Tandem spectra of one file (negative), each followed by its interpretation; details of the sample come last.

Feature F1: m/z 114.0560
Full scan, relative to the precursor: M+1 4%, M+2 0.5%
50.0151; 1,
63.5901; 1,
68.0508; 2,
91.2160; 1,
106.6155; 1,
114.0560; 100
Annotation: Ion formula C5H8NO2-; adduct and structure open. A better scan would help confirm this. Eluted at 586 s. CE 40.

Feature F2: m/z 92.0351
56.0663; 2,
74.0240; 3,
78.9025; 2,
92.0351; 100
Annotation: Ion formula probably C2H6NO3-. Eluted at 591 s. CE 40.

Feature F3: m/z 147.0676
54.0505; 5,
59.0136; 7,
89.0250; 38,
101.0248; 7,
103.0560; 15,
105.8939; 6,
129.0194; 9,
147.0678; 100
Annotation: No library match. No formula scored well. By mass alone: 101.0248 C4H5O3-, 59.0136 C2H3O2-. The spectrum may be mixed. Eluted at 594 s. CE 40.

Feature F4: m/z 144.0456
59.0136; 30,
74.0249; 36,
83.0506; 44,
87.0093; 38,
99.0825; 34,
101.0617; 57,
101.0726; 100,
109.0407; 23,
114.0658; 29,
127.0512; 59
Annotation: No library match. No formula scored well. The spectrum may be mixed. Eluted at 601 s. CE 40.

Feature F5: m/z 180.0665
59.0137; 100 (C2H3O2-),
71.0140; 8 (C3H3O2-),
72.0092; 14 (C2H2NO2-),
89.0250; 14 (C3H5O3-),
94.0388; 5,
99.0072; 7,
101.0251; 12 (C4H5O3-),
119.0500; 8 (C8H7O-),
120.0536; 24,
164.0437; 43
Annotation: C9H10NO3-; most likely C9H11NO3 as [M-H]-. No structure assigned. Confidence 0.72. The spectrum may be mixed. Eluted at 602 s. CE 40.
Structure candidates for C9H11NO3 [M-H]-, most likely first: Tyrosine, NC(Cc1ccc(O)cc1)C(=O)O (0.20); something else (0.80)

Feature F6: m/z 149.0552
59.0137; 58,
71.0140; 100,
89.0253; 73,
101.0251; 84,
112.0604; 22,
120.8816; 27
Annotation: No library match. No formula scored well. By mass alone: 71.0140 C3H3O2-, 59.0137 C2H3O2-. Eluted at 614 s. CE 40.

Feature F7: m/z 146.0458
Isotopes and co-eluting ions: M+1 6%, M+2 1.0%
102.0566; 100 (C4H8NO2-),
128.0354; 49 (C5H6NO3-),
146.0460; 31 (C5H8NO4- (precursor))
Annotation: [M-H]- of C5H9NO4; best candidate, uncertain: glutamic acid, NC(CCC(=O)O)C(=O)O. Class: Carboxylic acids and derivatives. Confidence 0.68. Eluted at 632 s. CE 40.
Structure candidates for C5H9NO4 [M-H]-, most likely first: glutamic acid, NC(CCC(=O)O)C(=O)O (0.68); something else (0.32)

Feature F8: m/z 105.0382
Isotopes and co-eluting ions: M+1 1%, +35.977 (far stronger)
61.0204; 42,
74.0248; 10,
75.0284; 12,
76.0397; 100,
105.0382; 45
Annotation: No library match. No formula scored well. Losses from the precursor: CH2O to 75.0284. Eluted at 635 s. CE 40.

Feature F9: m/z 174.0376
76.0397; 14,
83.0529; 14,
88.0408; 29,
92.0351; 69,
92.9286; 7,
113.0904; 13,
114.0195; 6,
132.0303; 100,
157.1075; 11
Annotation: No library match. No formula scored well. By mass alone: 88.0408 C3H6NO2-. Eluted at 640 s. CE 40.

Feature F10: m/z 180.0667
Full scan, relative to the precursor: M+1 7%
59.0137; 100 (C2H3O2-),
99.0073; 21,
120.0536; 5,
141.0170; 5,
164.0435; 7
Annotation: Ion formula probably C9H10NO3-. Confidence 0.65. Eluted at 648 s. CE 40.

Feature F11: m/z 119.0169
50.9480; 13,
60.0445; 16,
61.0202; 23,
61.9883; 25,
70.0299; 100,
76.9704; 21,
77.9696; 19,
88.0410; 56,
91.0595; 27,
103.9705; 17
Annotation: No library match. No formula scored well. The spectrum may be mixed. Eluted at 650 s. CE 40.

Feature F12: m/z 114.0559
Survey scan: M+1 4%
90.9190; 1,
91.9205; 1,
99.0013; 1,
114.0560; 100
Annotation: Ion formula C5H8NO2-; adduct and structure open. Eluted at 666 s. CE 40.

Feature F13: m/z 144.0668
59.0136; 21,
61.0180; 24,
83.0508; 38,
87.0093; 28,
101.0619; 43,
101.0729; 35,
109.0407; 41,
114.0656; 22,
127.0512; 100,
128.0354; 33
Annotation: Ion formula C6H10NO3-; adduct and structure open. Eluted at 674 s. CE 40.

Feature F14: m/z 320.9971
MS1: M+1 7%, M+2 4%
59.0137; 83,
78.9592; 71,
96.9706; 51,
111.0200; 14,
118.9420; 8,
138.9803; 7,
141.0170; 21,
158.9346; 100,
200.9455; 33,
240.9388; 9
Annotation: Likely salt cluster ion: C6H12O10PNa2-. Confidence 0.89. Eluted at 679 s. CE 40.

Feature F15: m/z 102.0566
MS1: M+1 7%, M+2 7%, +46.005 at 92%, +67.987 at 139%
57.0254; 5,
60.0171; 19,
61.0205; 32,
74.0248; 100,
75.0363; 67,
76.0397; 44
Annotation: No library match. No formula scored well. Losses from the precursor: C2H4 to 74.0248. By mass alone: 76.0397 C2H6NO2-, 74.0248 C2H4NO2-. Eluted at 690 s. CE 40.

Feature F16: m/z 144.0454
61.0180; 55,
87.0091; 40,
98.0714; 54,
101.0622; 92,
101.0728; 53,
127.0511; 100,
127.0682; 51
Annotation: Ion formula probably C9H6NO-. Much of the strong signal is not assigned to this ion. The spectrum may be mixed. Eluted at 697 s. CE 40.

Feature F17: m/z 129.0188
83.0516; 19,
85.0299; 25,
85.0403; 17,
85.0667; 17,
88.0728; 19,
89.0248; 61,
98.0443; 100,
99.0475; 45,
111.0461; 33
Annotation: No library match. No formula scored well. Losses from the precursor: CO2 to 85.0299. By mass alone: 89.0248 C3H5O3-, 85.0299 C4H5O2-. Eluted at 703 s. CE 40.

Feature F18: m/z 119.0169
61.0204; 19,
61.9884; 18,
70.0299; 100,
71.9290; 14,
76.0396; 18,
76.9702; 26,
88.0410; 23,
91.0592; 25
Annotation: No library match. No formula scored well. The spectrum may be mixed. Eluted at 705 s. CE 40.

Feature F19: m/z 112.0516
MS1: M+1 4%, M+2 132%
61.9824; 1,
68.0016; 4 (C2N2O-•),
112.0516; 100 (C4H6N3O- (precursor))
Annotation: C4H6N3O-; most likely C4H7N3O as [M-H]-. No structure assigned. A better scan would help confirm this. Confidence 0.84. Eluted at 716 s. CE 40.

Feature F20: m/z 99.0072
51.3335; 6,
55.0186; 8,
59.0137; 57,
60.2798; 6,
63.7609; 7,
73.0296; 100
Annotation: Ion formula probably C4H3O3-. Much of the strong signal is not assigned to this ion. Eluted at 726 s. CE 40.

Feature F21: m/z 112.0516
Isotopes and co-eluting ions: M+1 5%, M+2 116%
68.0016; 3 (C2N2O-•),
74.0195; 1,
98.1335; 1,
112.0516; 100 (C4H6N3O- (precursor))
Annotation: C4H6N3O-; most likely C4H7N3O as [M-H]-. No structure assigned. Confidence 0.89. Eluted at 727 s. CE 40.

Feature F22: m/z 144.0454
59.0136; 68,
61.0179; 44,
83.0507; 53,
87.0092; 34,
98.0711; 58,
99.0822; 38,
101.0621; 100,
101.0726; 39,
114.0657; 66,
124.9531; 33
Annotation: Ion formula probably C9H6NO-. Much of the strong signal is not assigned to this ion. The spectrum may be mixed. Eluted at 731 s. CE 40.

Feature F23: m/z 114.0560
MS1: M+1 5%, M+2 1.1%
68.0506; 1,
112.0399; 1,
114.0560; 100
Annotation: Ion formula C5H8NO2-; adduct and structure open. Eluted at 759 s. CE 40.

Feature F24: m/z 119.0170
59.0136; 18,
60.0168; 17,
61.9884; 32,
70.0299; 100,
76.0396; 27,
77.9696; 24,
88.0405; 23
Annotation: Ion formula probably C4H7O2S-. This spectrum alone may not be enough to confirm it. Much of the strong signal is not assigned to this ion. The spectrum may be mixed. Eluted at 780 s. CE 40.

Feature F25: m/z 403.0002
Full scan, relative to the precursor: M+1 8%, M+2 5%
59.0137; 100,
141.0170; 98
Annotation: Likely salt cluster ion: C8H15O12PNa3-. Confidence 0.97. Eluted at 792 s. CE 40.

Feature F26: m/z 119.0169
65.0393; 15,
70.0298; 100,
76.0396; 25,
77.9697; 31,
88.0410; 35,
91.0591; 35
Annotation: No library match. No formula scored well. The spectrum may be mixed. Eluted at 821 s. CE 40.

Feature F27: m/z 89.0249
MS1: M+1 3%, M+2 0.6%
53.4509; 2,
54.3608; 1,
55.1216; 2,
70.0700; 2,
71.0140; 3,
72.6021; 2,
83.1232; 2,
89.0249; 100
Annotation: Ion formula probably C3H5O3-. Eluted at 842 s. CE 40.

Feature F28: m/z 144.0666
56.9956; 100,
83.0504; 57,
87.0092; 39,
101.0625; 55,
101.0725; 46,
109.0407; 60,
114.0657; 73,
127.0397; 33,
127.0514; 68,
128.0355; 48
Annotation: Ion formula C6H10NO3-; adduct and structure open. Much of the strong signal is not assigned to this ion. The spectrum may be mixed. Eluted at 863 s. CE 40.

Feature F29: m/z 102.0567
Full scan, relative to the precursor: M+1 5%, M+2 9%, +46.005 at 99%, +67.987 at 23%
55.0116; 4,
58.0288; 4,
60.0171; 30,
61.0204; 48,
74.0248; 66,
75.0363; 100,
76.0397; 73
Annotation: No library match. No formula scored well. Losses from the precursor: C2H4 to 74.0248. By mass alone: 76.0397 C2H6NO2-, 74.0248 C2H4NO2-. Eluted at 876 s. CE 40.

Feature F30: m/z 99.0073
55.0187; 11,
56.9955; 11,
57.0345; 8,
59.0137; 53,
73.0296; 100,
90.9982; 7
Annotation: Ion formula probably C4H3O3-. Much of the strong signal is not assigned to this ion. Eluted at 884 s. CE 40.

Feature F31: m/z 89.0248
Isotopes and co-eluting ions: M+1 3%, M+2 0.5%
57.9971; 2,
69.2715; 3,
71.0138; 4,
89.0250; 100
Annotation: C3H5O3-; most likely C3H6O3 as [M-H]-. No structure assigned. Eluted at 911 s. CE 40.

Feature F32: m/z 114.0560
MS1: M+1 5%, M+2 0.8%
55.9261; 1,
86.0252; 2 (C3H4NO2-),
114.0560; 100 (C5H8NO2- (precursor))
Annotation: Ion formula C5H8NO2-; adduct and structure open. A better scan would help confirm this. Confidence 0.98. Eluted at 914 s. CE 40.

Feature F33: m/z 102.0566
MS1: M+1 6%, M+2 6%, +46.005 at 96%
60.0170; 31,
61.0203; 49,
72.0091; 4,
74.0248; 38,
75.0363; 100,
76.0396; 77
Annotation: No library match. No formula scored well. Losses from the precursor: C2H4 to 74.0248. By mass alone: 74.0248 C2H4NO2-. Eluted at 951 s. CE 40.

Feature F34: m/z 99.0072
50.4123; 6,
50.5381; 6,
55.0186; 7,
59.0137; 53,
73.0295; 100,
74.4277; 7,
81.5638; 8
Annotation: Ion formula probably C4H3O3-. Much of the strong signal is not assigned to this ion. Eluted at 955 s. CE 40.

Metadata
Species: Mus musculus
Instrument: Thermo Q Exactive Orbitrap
Material: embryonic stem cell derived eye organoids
Genotype: wild type
Strain: Rx-GFP knock-in EB5 embryonic stem cell line
Extract: 80% methanol
Treatment: none (no isotopic labeling)
Sample metadata: chromatography: HILIC; XBridge BEH Amide (100 x 3.0mm, 3.5um)
Project: Natural abundance of isotopic metabolite detection in mouse eye orgnaoids.
